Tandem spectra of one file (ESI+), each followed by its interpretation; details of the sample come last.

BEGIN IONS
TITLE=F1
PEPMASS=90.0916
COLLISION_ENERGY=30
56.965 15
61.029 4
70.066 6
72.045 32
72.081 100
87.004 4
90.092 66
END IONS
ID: [M+H]+ of C4H11NO; best candidate, uncertain: Dimethylethanolamine, CN(C)CCO. The spectrum may be mixed. Retention time: 133 s.
Structure candidates for C4H11NO [M+H]+, most likely first: Dimethylethanolamine, CN(C)CCO (0.56) | not listed (0.44)
Peaks: 72.081 C4H10N+ | 90.092 precursor

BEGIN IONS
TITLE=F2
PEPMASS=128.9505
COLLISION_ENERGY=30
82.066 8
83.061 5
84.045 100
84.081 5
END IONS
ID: No annotation. The spectrum may be mixed. Retention time: 132 s.

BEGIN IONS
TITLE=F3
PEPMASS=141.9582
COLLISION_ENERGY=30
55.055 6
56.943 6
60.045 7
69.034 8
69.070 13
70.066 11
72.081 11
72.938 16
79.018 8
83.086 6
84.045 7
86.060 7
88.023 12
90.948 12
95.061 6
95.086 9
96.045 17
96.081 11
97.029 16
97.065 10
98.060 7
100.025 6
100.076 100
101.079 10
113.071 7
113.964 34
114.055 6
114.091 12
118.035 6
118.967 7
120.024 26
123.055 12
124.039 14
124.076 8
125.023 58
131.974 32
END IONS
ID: Neutral losses: CO to 113.964. The spectrum may be mixed. Retention time: 133 s.

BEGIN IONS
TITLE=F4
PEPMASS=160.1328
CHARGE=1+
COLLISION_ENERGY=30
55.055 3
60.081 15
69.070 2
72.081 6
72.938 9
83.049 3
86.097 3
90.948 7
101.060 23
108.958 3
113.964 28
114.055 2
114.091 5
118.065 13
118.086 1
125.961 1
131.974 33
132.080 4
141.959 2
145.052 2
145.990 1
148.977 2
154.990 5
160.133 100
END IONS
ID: Best ion formula, uncertain: C8H18NO2+. Retention time: 132 s.

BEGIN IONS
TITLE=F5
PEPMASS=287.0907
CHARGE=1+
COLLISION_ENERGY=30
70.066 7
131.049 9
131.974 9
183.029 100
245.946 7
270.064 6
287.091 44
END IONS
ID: Fragments with one fitting formula: 70.066 C4H8N+. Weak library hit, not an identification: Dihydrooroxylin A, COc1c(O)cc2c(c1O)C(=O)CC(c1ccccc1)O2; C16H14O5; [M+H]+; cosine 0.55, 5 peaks. Retention time: 133 s.

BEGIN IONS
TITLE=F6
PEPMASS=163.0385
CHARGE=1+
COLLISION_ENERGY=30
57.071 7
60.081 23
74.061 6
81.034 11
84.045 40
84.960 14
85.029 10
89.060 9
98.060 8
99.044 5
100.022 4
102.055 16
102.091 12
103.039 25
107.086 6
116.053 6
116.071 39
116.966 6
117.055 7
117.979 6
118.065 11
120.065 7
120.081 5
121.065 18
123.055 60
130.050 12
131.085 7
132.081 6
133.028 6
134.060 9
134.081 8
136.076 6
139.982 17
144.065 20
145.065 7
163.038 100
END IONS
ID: Ion formula C9H7O3+; adduct and structure open. Another ion of the same compound would help confirm this. The spectrum may be mixed. Retention time: 133 s.

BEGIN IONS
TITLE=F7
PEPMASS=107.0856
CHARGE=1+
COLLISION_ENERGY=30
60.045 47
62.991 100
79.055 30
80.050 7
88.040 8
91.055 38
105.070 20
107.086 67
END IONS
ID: Ion formula C8H11+; adduct and structure open. The spectrum may be mixed. Retention time: 133 s.

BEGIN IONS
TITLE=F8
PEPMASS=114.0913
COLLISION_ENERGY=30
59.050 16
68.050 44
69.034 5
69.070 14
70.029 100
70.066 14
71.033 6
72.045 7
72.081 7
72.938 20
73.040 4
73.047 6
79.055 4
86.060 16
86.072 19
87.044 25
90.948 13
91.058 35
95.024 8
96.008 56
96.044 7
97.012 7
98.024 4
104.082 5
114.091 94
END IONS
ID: Ion C6H12NO+, likely [M+H]+ of C6H11NO; structure open. The spectrum may be mixed. Retention time: 132 s.
Structure candidates for C6H11NO [M+H]+, most likely first: Caprolactam, OC1=NCCCCC1 (0.36) | 2-hydroxyhexanenitrile, CCCCC(O)C#N (0.04) | not listed (0.60)
Peaks: 59.050 C3H7O+ | 68.050 C4H6N+ | 69.034 C4H5O+ | 69.070 C5H9+ | 70.029 C3H4NO+ | 70.066 C4H8N+ | 72.045 C3H6NO+ | 72.081 C4H10N+ | 79.055 C6H7+ | 86.060 C4H8NO+ | 114.091 precursor

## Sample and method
Organism: Mus musculus
Acquired on: Thermo Q Exactive Orbitrap
Study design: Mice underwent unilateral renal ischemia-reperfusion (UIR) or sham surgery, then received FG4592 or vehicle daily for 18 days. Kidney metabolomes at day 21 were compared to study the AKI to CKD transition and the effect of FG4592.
Run details: treatment: unilateral ischemia-reperfusion (UIR); time: day 21 after surgery; strain: C57BL/6; material: kidney; method: positive mode
Data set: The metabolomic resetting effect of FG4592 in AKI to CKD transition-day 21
